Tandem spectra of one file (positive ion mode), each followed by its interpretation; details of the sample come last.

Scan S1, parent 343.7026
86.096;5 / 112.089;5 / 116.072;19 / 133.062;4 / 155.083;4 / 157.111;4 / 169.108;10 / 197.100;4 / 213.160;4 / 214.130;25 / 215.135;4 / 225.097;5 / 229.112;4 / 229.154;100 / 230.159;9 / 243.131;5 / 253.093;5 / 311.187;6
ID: Fragments with one fitting formula: 116.072 C5H10NO2+, 86.096 C5H12N+. Elutes at 2.9 min.

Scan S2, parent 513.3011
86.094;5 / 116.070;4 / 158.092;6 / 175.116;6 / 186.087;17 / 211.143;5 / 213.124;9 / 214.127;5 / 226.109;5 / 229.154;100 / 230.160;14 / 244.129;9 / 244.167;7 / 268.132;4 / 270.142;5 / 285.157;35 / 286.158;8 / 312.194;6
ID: Ion formula probably C23H41N6O7+. Confidence 0.73. Elutes at 2.5 min.
Peak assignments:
  116.070: C5H10NO2+
  158.092: C6H12N3O2+
  186.087: C7H12N3O3+
  211.143: C11H19N2O2+
  213.124: C10H17N2O3+
  229.154: C11H21N2O3+
  244.129: C10H18N3O4+
  268.132: C17H18NO2+
  285.157: C12H21N4O4+

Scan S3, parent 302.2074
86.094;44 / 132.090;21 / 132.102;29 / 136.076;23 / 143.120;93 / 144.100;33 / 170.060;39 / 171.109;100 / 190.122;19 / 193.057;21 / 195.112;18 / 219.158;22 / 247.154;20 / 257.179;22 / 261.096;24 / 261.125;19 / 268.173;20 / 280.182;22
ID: Composition C14H28N3O4+; not identified further. This scan alone may not settle the call. Some main peaks are unassigned, so the spectrum may be mixed. Elutes at 2.5 min.

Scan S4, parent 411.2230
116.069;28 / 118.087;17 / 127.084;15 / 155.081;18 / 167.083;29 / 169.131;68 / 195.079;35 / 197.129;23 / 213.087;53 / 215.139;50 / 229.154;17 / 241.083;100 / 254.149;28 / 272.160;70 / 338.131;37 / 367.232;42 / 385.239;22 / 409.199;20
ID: Neutral losses: CO2 to 367.232. Fragments with one fitting formula: 118.087 C5H12NO2+, 116.069 C5H10NO2+. Elutes at 3.2 min.

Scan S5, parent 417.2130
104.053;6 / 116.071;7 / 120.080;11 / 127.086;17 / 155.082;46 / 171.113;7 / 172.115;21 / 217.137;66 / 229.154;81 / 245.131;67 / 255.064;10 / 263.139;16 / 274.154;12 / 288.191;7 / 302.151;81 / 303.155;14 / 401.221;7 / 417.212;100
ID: Likely formula C21H28N4O5 ([M+H]+, ion C21H29N4O5+). Confidence 0.78. Elutes at 2.6 min.
Peak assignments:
  116.071: C5H10NO2+
  120.080: C8H10N+
  127.086: C6H11N2O+
  155.082: C7H11N2O2+
  171.113: C8H15N2O2+
  229.154: C11H21N2O3+
  245.131: C19H17+
  255.064: C15H11O4+
  263.139: C14H19N2O3+
  274.154: C15H20N3O2+
  302.151: C16H20N3O3+
  417.212: precursor
Possible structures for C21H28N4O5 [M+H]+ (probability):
  NCC(=O)N1CCCC1C(=O)NC(Cc1ccccc1)C(=O)N1CCCC1C(=O)O (in silico) 0.12
  other 0.88

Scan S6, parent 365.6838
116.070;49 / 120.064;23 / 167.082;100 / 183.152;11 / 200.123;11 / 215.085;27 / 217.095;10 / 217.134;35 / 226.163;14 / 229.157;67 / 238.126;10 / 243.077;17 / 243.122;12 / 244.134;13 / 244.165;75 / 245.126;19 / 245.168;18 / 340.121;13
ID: Fragments with one fitting formula: 120.064 C4H10NO3+, 116.070 C5H10NO2+. Elutes at 2.9 min.

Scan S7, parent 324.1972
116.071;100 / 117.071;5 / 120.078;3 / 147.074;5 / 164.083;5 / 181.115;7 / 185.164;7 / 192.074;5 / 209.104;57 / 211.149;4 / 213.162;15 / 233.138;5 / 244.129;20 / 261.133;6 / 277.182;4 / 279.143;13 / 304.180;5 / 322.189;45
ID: Neutral losses: C2H7N to 279.143. Fragments with one fitting formula: 116.071 C5H10NO2+. Elutes at 2.8 min.

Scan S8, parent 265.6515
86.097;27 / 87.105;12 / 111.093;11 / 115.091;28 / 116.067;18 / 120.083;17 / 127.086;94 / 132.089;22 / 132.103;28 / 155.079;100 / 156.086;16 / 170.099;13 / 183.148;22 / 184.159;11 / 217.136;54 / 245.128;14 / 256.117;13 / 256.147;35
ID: No confident match or formula. Elutes at 3.1 min.

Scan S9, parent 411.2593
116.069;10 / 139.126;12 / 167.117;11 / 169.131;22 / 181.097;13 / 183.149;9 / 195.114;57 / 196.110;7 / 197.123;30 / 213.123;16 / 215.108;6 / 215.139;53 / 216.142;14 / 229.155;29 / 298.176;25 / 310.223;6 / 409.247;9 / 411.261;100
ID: Likely formula C20H34N4O5 ([M+H]+, ion C20H35N4O5+). This scan alone may not settle the call. Confidence 0.86. Elutes at 2.6 min.
Peak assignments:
  116.069: C5H10NO2+
  167.117: C9H15N2O+
  169.131: C9H17N2O+
  181.097: C9H13N2O2+
  183.149: C10H19N2O+
  195.114: C10H15N2O2+
  197.123: C5H17N4O4+
  213.123: C10H17N2O3+
  215.108: C14H15O2+
  215.139: C10H19N2O3+
  229.155: C11H21N2O3+
  411.261: precursor

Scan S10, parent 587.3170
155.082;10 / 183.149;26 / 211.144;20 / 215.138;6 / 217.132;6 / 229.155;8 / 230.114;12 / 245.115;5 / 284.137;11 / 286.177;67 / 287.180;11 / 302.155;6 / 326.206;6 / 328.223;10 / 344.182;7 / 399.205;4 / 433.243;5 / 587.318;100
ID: Likely formula C29H42N6O7 ([M+H]+, ion C29H43N6O7+). Class: Polypeptides. This scan alone may not settle the call. Confidence 0.89. Elutes at 3.1 min.
Peak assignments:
  155.082: C7H11N2O2+
  183.149: C10H19N2O+
  211.144: C11H19N2O2+
  215.138: C10H19N2O3+
  229.155: C11H21N2O3+
  230.114: C9H16N3O4+
  302.155: C21H20NO+

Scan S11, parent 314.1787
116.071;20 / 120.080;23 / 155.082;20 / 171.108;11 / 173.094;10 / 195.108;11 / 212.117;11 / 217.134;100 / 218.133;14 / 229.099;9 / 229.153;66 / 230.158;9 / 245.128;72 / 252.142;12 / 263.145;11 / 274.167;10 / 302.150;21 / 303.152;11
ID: Fragments with one fitting formula: 116.071 C5H10NO2+. Elutes at 3.1 min.

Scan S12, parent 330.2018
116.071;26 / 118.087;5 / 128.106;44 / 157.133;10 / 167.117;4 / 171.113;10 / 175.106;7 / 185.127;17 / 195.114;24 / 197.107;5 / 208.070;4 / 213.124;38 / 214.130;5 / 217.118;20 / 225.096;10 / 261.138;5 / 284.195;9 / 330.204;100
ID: Ion formula probably C15H28N3O5+. Confidence 0.77. Elutes at 2.7 min.
Peak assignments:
  116.071: C5H10NO2+
  118.087: C5H12NO2+
  128.106: C7H14NO+
  157.133: C8H17N2O+
  167.117: C9H15N2O+
  171.113: C8H15N2O2+
  175.106: C7H15N2O3+
  185.127: C9H17N2O2+
  195.114: C10H15N2O2+
  197.107: C13H13N2+
  213.124: C10H17N2O3+
  217.118: C9H17N2O4+
  284.195: C14H26N3O3+ loss of CH2O2
  330.204: precursor

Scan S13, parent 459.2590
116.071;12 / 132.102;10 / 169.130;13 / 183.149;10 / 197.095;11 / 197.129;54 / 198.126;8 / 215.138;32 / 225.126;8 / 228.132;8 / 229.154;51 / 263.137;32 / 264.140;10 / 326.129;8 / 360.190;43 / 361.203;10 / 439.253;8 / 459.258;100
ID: Likely formula C24H34N4O5 ([M+H]+, ion C24H35N4O5+). Confidence 0.75. Elutes at 2.8 min.
Peak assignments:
  116.071: C5H10NO2+
  132.102: C6H14NO2+
  183.149: C10H19N2O+
  197.095: C14H13O+
  197.129: C10H17N2O2+
  215.138: C10H19N2O3+
  228.132: C10H18N3O3+
  229.154: C11H21N2O3+
  360.190: C19H26N3O4+ loss of C5H9NO
  459.258: precursor

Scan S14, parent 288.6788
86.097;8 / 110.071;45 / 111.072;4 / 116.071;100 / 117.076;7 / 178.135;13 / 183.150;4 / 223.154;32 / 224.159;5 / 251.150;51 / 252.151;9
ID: Fragments with one fitting formula: 86.097 C5H12N+. Elutes at 2.6 min.

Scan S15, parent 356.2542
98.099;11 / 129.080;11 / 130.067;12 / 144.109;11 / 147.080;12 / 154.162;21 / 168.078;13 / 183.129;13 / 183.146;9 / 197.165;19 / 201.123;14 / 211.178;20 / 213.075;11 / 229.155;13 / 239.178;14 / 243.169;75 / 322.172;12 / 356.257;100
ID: Likely formula C18H33N3O4 ([M+H]+, ion C18H34N3O4+). Class: Carboxylic acids and derivatives. This scan alone may not settle the call. Confidence 0.74. Elutes at 3.3 min.
Peak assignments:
  130.067: C9H8N+
  147.080: C10H11O+
  168.078: C7H10N3O2+
  197.165: C11H21N2O+
  201.123: C9H17N2O3+
  211.178: C12H23N2O+
  229.155: C11H21N2O3+
  243.169: C12H23N2O3+
  356.257: precursor

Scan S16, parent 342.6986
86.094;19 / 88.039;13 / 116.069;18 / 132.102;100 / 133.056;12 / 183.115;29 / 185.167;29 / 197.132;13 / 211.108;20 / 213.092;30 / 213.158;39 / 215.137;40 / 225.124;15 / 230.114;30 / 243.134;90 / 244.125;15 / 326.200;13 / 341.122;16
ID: Fragments with one fitting formula: 116.069 C5H10NO2+, 88.039 C3H6NO2+. Elutes at 2.8 min.

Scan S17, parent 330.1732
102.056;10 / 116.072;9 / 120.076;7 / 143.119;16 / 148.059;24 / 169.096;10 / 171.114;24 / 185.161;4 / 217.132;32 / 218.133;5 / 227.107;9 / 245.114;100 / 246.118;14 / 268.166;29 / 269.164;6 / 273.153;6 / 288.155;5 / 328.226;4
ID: Fragments with one fitting formula: 116.072 C5H10NO2+, 102.056 C4H8NO2+. Elutes at 2.7 min.

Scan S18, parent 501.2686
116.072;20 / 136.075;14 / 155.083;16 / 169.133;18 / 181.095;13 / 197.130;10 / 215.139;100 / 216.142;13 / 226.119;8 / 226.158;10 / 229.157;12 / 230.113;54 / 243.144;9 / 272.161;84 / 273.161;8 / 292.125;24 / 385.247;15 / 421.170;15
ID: Likely formula C21H36N6O8 ([M+H]+, ion C21H37N6O8+). This scan alone may not settle the call. Confidence 0.73. Elutes at 3.1 min.
Peak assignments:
  116.072: C5H10NO2+
  136.075: C8H10NO+
  155.083: C7H11N2O2+
  169.133: C9H17N2O+
  215.139: C10H19N2O3+
  226.119: C10H16N3O3+
  226.158: C16H20N+
  230.113: C9H16N3O4+
  243.144: C10H19N4O3+
  292.125: C9H18N5O6+
  385.247: C18H33N4O5+

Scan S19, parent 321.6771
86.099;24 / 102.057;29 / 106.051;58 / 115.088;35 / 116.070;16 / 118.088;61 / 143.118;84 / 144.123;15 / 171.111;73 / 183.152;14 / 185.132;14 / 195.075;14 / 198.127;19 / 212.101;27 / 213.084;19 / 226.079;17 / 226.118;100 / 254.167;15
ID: Fragments with one fitting formula: 118.088 C5H12NO2+, 116.070 C5H10NO2+, 115.088 C5H11N2O+, 102.057 C4H8NO2+. Elutes at 2.5 min.

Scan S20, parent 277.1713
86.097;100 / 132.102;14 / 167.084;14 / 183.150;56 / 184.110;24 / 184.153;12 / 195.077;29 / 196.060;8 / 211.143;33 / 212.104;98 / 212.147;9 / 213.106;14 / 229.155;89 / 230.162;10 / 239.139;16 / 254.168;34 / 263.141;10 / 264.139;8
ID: Fragments with one fitting formula: 86.097 C5H12N+. Elutes at 2.7 min.

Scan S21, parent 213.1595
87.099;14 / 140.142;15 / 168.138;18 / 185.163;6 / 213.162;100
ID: [M+H]+ of C11H20N2O2, probably Brivaracetam, CCCC1CC(=O)N(C(CC)C(N)=O)C1. Class: Carboxylic acids and derivatives. Confidence 0.72. Elutes at 3.0 min.
Peak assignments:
  140.142: C9H18N+ loss of C2H3NO2
  168.138: C10H18NO+ loss of CH3NO
  185.163: C10H21N2O+ loss of CO
  213.162: precursor
Possible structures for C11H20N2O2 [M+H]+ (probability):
  Brivaracetam, CCCC1CC(=O)N(C(CC)C(N)=O)C1 0.72
  2-[(4S)-2-oxo-4-propan-2-ylpyrrolidin-1-yl]butanamide, CCC(C(N)=O)N1CC(C(C)C)CC1=O 0.04
  other 0.24

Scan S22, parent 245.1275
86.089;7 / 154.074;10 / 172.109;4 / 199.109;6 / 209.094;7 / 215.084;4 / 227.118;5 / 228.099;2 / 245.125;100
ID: Ion formula probably C14H17N2O2+. This scan alone may not settle the call. Elutes at 2.8 min.

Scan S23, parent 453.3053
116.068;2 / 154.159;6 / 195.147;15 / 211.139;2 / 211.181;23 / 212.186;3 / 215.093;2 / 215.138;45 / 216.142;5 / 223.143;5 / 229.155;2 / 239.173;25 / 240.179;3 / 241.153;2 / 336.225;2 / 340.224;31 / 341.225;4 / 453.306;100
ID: Likely formula C23H40N4O5 ([M+H]+, ion C23H41N4O5+). Confidence 0.74. Elutes at 3.2 min.
Peak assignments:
  154.159: C10H20N+
  195.147: C11H19N2O+
  211.139: C6H19N4O4+
  211.181: C12H23N2O+
  215.138: C10H19N2O3+
  223.143: C12H19N2O2+
  229.155: C11H21N2O3+
  453.306: precursor

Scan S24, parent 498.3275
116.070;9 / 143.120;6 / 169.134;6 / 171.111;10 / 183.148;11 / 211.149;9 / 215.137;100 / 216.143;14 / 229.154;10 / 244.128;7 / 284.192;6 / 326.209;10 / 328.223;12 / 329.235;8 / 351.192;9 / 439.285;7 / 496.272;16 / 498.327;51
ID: Likely formula C24H43N5O6 ([M+H]+, ion C24H44N5O6+). Confidence 0.80. Elutes at 2.9 min.
Peak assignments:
  116.070: C5H10NO2+
  169.134: C9H17N2O+
  183.148: C10H19N2O+
  211.149: C16H19+
  229.154: C11H21N2O3+
  244.128: C10H18N3O4+
  284.192: C9H26N5O5+
  351.192: C18H27N2O5+
  498.327: precursor

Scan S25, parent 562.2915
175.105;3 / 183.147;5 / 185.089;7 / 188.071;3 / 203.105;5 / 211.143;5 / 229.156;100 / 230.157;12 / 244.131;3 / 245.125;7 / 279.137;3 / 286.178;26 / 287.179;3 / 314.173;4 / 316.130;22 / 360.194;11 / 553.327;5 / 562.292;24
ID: Likely formula C24H43N5O8S ([M+H]+, ion C24H44N5O8S+). Confidence 0.84. Elutes at 2.7 min.
Peak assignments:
  211.143: C11H19N2O2+

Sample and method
Organism: Staphylococcus epidermidis
Acquired on: maXis
Preparation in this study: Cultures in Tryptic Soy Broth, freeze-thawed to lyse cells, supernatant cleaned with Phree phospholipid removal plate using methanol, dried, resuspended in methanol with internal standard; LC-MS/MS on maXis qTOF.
This injection: material: bacterial culture supernatant extract; medium: Tryptic Soy Broth; extract: methanol; setting: healthy human skin isolate
Study: Staphylococcus healthy skin isolates
